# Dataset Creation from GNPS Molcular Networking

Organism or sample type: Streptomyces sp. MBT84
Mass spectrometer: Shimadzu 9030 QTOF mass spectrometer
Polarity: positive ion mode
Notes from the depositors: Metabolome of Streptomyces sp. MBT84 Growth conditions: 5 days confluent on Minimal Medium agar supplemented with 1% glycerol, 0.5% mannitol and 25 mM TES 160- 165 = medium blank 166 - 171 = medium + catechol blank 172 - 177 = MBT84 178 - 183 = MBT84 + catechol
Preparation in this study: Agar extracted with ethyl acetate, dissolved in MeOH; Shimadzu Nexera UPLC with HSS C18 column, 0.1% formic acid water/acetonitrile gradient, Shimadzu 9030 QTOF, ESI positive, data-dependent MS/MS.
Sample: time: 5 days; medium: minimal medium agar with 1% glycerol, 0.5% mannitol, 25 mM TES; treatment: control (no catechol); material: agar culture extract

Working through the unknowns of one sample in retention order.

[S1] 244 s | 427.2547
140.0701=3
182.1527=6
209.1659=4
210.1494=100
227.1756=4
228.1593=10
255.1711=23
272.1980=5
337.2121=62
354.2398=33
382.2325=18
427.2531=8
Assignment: Neutral losses: CH3NO to 382.2325. Ranked ion formulas (unconfirmed): C20H35N4O6+ (95% of fragment height). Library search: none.

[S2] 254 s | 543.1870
347.0909=1 [C21H15O5+ loss of C7H16O6]
395.1126=3 [C22H19O7+ loss of C6H12O4]
397.1255=1
407.1131=1
421.1285=15 [C24H21O7+ loss of C4H10O4]
433.1283=3 [C25H21O7+ loss of C3H10O4]
439.1389=24 [C24H23O8+ loss of C4H8O3]
445.1275=2 [C26H21O7+ loss of C2H10O4]
449.1216=1
451.1382=3 [C25H23O8+ loss of C3H8O3]
463.1386=4 [C26H23O8+ loss of C2H8O3]
465.1544=1 [C26H25O8+ loss of C2H6O3]
469.1496=5 [C25H25O9+ loss of C3H6O2]
481.1485=5 [C26H25O9+ loss of C2H6O2]
489.1555=3 [C28H25O8+ loss of 3 H2O]
507.1653=6 [C28H27O9+ loss of 2 H2O]
525.1761=15 [C28H29O10+ loss of H2O]
543.1863=100 [C28H31O11+ (precursor)]
Assignment: Best ion formula, uncertain: C28H31O11+.

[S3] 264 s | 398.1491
182.0493=24 [C6H8N5S+]
248.0960=6
266.1070=100 [C11H16N5OS+ (*n1cnc2c(NCC=C(C)CO)nc(SC)nc21)]
398.1491=24 [C16H24N5O5S+ (precursor)]
Assignment: [M+H]+ of C16H23N5O5S, probably 2-Methylthioribosyl-trans-zeatin, CSc1nc(NCC=C(C)CO)c2ncn(C3OC(CO)C(O)C3O)c2n1.
Ranked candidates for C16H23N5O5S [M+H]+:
2-Methylthioribosyl-trans-zeatin, CSc1nc(NCC=C(C)CO)c2ncn(C3OC(CO)C(O)C3O)c2n1 0.71
none of these 0.29

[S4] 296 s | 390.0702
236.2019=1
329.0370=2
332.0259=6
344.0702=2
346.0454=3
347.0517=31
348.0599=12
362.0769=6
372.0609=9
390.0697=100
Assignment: Best ion formula, uncertain: C22H13O7+. What was isolated is the M+1 isotope of that ion.

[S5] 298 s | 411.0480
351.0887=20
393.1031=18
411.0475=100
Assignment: The ion is C22H12NaO7+. This ion alone may not settle the call.

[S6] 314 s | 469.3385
198.1490=76 [C11H20NO2+]
210.1495=47 [C12H20NO2+]
228.1603=14
255.1704=14 [C13H23N2O3+]
272.1978=50
297.2508=20
319.0984=14
336.2273=20 [C18H30N3O3+ loss of C6H15NO2]
337.2111=52 [C18H29N2O4+ loss of C6H16N2O]
347.0926=17
354.2398=30
382.2333=33 [C19H32N3O5+ loss of C5H13N]
409.1295=14
423.1444=34
424.3177=47 [C23H42N3O4+ loss of CH3NO]
451.1401=31
451.3308=16
469.3374=100 [C24H45N4O5+ (precursor)]
Assignment: C24H45N4O5+; most likely C24H44N4O5 as [M+H]+. No structure assigned.

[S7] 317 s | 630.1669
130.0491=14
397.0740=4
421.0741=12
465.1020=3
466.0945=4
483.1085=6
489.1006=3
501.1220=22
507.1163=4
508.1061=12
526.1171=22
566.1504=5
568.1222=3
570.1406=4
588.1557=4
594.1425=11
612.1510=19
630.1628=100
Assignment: Neutral losses: C2H2O to 588.1557, CH2O2 + H2O to 566.1504, C5H7NO3 to 501.1220. Fragments with one fitting formula: 130.0491 C5H8NO3+. No confident formula. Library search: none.

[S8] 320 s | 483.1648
198.1496=2
335.0914=37 [C20H15O5+ loss of C6H12O4]
361.0702=3
375.1250=1
385.1077=4 [C24H17O5+ loss of C2H10O4]
403.0802=1
403.1165=4 [C24H19O6+ loss of C2H8O3]
441.1556=4 [C24H25O8+ loss of C2H2O]
447.1087=1
447.1430=7 [C26H23O7+ loss of 2 H2O]
465.1540=40 [C26H25O8+ loss of H2O]
483.1649=100 [C26H27O9+ (precursor)]
Assignment: Best ion formula, uncertain: C26H27O9+.

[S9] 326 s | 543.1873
117.0546=29 [C5H9O3+]
319.0959=15 [C20H15O4+]
347.0911=24 [C21H15O5+ loss of C7H16O6]
359.0936=7
377.1030=9 [C22H17O6+ loss of C6H14O5]
389.1044=9
409.1272=37 [C23H21O7+ loss of C5H10O4]
415.1170=8 [C25H19O6+ loss of C3H12O5]
421.1266=35 [C24H21O7+ loss of C4H10O4]
423.1438=29 [C24H23O7+ loss of C4H8O4]
427.1374=45 [C23H23O8+ loss of C5H8O3]
433.1257=7
451.1387=62 [C25H23O8+ loss of C3H8O3]
463.1369=12 [C26H23O8+ loss of C2H8O3]
469.1486=18 [C25H25O9+ loss of C3H6O2]
507.1654=12 [C28H27O9+ loss of 2 H2O]
525.1765=100 [C28H29O10+ loss of H2O]
543.1855=12 [C28H31O11+ (precursor)]
Assignment: Best ion formula, uncertain: C28H31O11+.

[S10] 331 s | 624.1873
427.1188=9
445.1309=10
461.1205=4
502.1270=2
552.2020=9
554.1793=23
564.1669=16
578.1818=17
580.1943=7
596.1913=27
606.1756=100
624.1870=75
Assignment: Neutral losses: H2O to 606.1756, CO to 596.1913, CH2O2 to 578.1818, C2H4O2 to 564.1669. Ranked ion formulas (unconfirmed): C35H30NO10+ (96% of fragment height). Top candidate: [M+H]+ of C35H29NO10. Under C35H30NO10+: assigned ions: 606.1756 C35H28NO9+, 596.1913 C34H30NO9+, 580.1943 C34H30NO8+, 578.1818 C34H28NO8+, 564.1669 C33H26NO8+, 554.1793 C32H28NO8+, 552.2020 C33H30NO7+, 427.1188 C26H19O6+. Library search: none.

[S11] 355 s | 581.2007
111.0439=9 [C6H7O2+]
349.1066=7 [C21H17O5+]
361.1078=4
373.1068=8 [C23H17O5+]
379.1177=4
391.1175=9 [C23H19O6+ loss of C8H14O5]
399.1244=5
417.1326=9 [C25H21O6+ loss of C6H12O5]
435.1437=9 [C25H23O7+ loss of C6H10O4]
483.1422=3
501.1526=5 [C29H25O8+ loss of C2H8O3]
519.1642=6 [C29H27O9+ loss of C2H6O2]
527.1708=5 [C31H27O8+ loss of 3 H2O]
535.1886=9
539.1896=3
545.1805=64 [C31H29O9+ loss of 2 H2O]
563.1903=100 [C31H31O10+ loss of H2O]
581.1966=40 [C31H33O11+ (precursor)]
Assignment: Best ion formula, uncertain: C31H33O11+.

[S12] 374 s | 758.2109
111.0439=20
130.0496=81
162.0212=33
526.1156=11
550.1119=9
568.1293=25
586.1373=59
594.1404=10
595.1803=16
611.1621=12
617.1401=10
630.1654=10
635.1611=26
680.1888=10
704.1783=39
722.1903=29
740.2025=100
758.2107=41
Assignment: Neutral losses: 2 H2O to 722.1903, 3 H2O to 704.1783. Fragments with one fitting formula: 130.0496 C5H8NO3+, 111.0439 C6H7O2+. No confident formula. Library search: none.

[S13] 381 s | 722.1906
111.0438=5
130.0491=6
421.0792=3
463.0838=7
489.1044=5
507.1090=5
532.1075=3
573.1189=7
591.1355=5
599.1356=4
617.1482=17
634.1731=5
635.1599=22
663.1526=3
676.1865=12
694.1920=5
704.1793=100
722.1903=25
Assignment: Neutral losses: H2O to 704.1793, CH2O2 to 676.1865. Ranked ion formulas (unconfirmed): C30H37NNaO18+ (100% of fragment height). Top candidate: [M+Na]+ of C30H37NO18. Under C30H37NNaO18+: assigned ions: 704.1793 C30H35NNaO17+, 694.1920 C29H37NNaO17+, 676.1865 C29H35NNaO16+, 634.1731 C27H33NNaO15+, 591.1355 C27H27O15+, 573.1189 C25H26NaO14+, 507.1090 C21H24NaO13+, 463.0838 C19H20NaO12+, 130.0491 C5H8NO3+, 111.0438 C6H7O2+. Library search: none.

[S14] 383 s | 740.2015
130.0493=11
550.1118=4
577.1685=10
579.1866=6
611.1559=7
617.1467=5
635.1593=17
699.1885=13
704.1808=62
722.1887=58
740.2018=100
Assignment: Neutral losses: H2O to 722.1887, 2 H2O to 704.1808. Fragments with one fitting formula: 130.0493 C5H8NO3+. No confident formula. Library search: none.

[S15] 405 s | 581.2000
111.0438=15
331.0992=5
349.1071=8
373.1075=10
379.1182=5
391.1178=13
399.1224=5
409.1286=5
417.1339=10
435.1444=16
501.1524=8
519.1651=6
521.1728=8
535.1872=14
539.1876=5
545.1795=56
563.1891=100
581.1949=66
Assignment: Neutral losses: H2O to 563.1891, 2 H2O to 545.1795. Fragments with one fitting formula: 111.0438 C6H7O2+. No confident formula. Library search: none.
